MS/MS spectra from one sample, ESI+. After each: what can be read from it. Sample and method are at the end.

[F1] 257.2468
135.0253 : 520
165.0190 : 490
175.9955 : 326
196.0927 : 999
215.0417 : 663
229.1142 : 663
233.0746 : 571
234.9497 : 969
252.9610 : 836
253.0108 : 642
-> Ion formula probably C16H33O2+. A better scan would help confirm this. Eluted at 5.5 min.

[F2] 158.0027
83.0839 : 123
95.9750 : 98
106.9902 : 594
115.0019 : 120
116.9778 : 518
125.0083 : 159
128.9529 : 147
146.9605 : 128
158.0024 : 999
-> Likely inorganic or metal-containing ion. A better scan would help confirm this. Eluted at 5.5 min.

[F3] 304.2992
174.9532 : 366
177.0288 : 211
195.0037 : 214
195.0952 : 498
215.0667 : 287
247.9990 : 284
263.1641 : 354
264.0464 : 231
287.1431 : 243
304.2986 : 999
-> Ion formula probably C21H38N+. A better scan would help confirm this. Some main peaks are unassigned, so the spectrum may be mixed. Eluted at 5.5 min.

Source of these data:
Source: Homo sapiens
Acquired on: maXis
Run details: extract: methanol-water (4:1); clinical group: severe dental caries; material: saliva; dentition stage: Mixed; method: C18 reverse phase, ESI positive, maXis
Study: Children Saliva
